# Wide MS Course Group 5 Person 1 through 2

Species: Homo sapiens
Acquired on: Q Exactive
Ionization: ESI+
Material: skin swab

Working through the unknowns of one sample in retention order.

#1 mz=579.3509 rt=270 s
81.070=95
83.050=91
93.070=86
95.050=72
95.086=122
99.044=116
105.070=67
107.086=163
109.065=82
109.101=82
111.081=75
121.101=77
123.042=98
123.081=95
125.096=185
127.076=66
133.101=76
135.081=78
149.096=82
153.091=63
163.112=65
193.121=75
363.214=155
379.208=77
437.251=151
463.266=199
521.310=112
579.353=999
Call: Fragments with one fitting formula: 149.096 C10H13O+, 135.081 C9H11O+, 133.101 C10H13+, 127.076 C7H11O2+, 121.101 C9H13+, 111.081 C7H11O+, 109.101 C8H13+, 109.065 C7H9O+, 107.086 C8H11+, 105.070 C8H9+, 99.044 C5H7O2+, 95.086 C7H11+, 95.050 C6H7O+, 93.070 C7H9+, 83.050 C5H7O+, 81.070 C6H9+. Candidate ion formulas, none certain: C30H52NaO9+ 0.15.

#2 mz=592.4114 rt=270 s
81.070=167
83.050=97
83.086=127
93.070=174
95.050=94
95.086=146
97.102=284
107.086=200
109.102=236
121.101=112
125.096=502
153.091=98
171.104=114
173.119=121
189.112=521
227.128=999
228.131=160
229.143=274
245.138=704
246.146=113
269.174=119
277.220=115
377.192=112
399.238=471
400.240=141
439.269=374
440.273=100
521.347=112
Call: Fragments with one fitting formula: 121.101 C9H13+, 109.102 C8H13+, 107.086 C8H11+, 97.102 C7H13+, 95.086 C7H11+, 95.050 C6H7O+, 93.070 C7H9+, 83.086 C6H11+, 83.050 C5H7O+, 81.070 C6H9+.

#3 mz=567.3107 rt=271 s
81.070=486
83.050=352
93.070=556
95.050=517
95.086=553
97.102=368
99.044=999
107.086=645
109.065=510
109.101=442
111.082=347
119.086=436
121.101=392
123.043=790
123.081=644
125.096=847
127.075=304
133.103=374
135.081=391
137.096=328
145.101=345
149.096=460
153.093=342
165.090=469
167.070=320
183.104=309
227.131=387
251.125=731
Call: Fragments with one fitting formula: 145.101 C11H13+, 137.096 C9H13O+, 135.081 C9H11O+, 127.075 C7H11O2+, 121.101 C9H13+, 119.086 C9H11+, 109.101 C8H13+, 109.065 C7H9O+, 107.086 C8H11+, 99.044 C5H7O2+, 97.102 C7H13+, 95.086 C7H11+, 95.050 C6H7O+, 93.070 C7H9+, 83.050 C5H7O+, 81.070 C6H9+.

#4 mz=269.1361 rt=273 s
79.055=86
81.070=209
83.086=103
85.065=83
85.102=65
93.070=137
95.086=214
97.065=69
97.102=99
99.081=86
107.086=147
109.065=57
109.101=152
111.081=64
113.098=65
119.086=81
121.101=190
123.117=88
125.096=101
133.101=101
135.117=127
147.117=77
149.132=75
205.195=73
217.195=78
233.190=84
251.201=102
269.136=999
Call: Tentative composition C12H22NaO5+. Confidence 0.56.
Fragment ions: m/z 79.055 C6H7+ (loss of C6H15NaO5); m/z 81.070 C6H9+ (loss of C6H13NaO5); m/z 83.086 C6H11+ (loss of C6H11NaO5); m/z 85.065 C5H9O+ (loss of C7H13NaO4); m/z 85.102 C6H13+ (loss of C6H9NaO5); m/z 93.070 C7H9+ (loss of C5H13NaO5); m/z 95.086 C7H11+ (loss of C5H11NaO5); m/z 97.065 C6H9O+ (loss of C6H13NaO4); m/z 97.102 C7H13+ (loss of C5H9NaO5); m/z 99.081 C6H11O+ (loss of C6H11NaO4); m/z 107.086 C8H11+ (loss of C4H11NaO5); m/z 109.065 C7H9O+ (loss of C5H13NaO4); m/z 109.101 C8H13+ (loss of C4H9NaO5); m/z 111.081 C7H11O+ (loss of C5H11NaO4); m/z 119.086 C9H11+ (loss of C3H11NaO5); m/z 121.101 C9H13+ (loss of C3H9NaO5); m/z 123.117 C9H15+ (loss of C3H7NaO5); m/z 133.101 C10H13+ (loss of C2H9NaO5); m/z 135.117 C10H15+ (loss of C2H7NaO5); m/z 147.117 C11H15+ (loss of CH7NaO5); m/z 149.132 C11H17+ (loss of CH5NaO5); m/z 269.136 precursor

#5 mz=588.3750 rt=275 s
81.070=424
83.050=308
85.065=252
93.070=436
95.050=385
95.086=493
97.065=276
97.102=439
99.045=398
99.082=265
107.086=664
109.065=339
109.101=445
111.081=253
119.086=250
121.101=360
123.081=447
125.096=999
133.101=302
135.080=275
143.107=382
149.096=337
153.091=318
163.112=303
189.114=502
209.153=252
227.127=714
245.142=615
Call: Tentative composition C30H54NO10+. Confidence 0.81.
Fragment ions: m/z 81.070 C6H9+; m/z 83.050 C5H7O+; m/z 85.065 C5H9O+; m/z 93.070 C7H9+; m/z 95.050 C6H7O+; m/z 95.086 C7H11+; m/z 97.065 C6H9O+; m/z 97.102 C7H13+; m/z 99.045 C5H7O2+; m/z 107.086 C8H11+; m/z 109.065 C7H9O+; m/z 109.101 C8H13+; m/z 111.081 C7H11O+; m/z 119.086 C9H11+; m/z 121.101 C9H13+; m/z 133.101 C10H13+; m/z 135.080 C9H11O+; m/z 143.107 C8H15O2+; m/z 149.096 C10H13O+; m/z 153.091 C9H13O2+; m/z 163.112 C11H15O+; m/z 189.114 C12H15NO+•; m/z 209.153 C13H21O2+; m/z 227.127 C12H19O4+; m/z 245.142 C15H19NO2+•

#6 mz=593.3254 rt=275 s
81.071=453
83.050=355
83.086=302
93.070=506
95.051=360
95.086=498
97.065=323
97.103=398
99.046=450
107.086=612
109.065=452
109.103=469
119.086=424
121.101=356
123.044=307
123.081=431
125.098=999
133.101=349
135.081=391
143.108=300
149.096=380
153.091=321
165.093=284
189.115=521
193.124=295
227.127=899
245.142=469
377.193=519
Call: Fragments with one fitting formula: 135.081 C9H11O+, 133.101 C10H13+, 121.101 C9H13+, 119.086 C9H11+, 109.065 C7H9O+, 107.086 C8H11+, 97.065 C6H9O+, 95.086 C7H11+, 93.070 C7H9+, 83.086 C6H11+, 83.050 C5H7O+, 81.071 C6H9+.

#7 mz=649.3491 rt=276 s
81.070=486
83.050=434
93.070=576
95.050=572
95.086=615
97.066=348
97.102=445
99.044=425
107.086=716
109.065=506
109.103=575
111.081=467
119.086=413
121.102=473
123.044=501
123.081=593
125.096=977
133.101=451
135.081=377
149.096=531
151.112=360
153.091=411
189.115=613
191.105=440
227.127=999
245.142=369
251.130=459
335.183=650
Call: Fragments with one fitting formula: 151.112 C10H15O+, 149.096 C10H13O+, 135.081 C9H11O+, 133.101 C10H13+, 121.102 C9H13+, 119.086 C9H11+, 111.081 C7H11O+, 109.065 C7H9O+, 107.086 C8H11+, 99.044 C5H7O2+, 97.102 C7H13+, 95.086 C7H11+, 95.050 C6H7O+, 93.070 C7H9+, 83.050 C5H7O+, 81.070 C6H9+.

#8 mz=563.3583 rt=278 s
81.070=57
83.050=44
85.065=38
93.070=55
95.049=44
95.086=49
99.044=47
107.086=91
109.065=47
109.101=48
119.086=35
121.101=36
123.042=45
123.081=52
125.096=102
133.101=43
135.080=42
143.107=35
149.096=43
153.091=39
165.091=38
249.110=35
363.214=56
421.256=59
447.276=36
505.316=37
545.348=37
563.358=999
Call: Neutral losses: H2O to 545.348. Fragments with one fitting formula: 133.101 C10H13+, 121.101 C9H13+, 119.086 C9H11+, 109.101 C8H13+, 109.065 C7H9O+, 107.086 C8H11+, 99.044 C5H7O2+, 95.086 C7H11+, 95.049 C6H7O+, 93.070 C7H9+, 85.065 C5H9O+, 83.050 C5H7O+, 81.070 C6H9+.
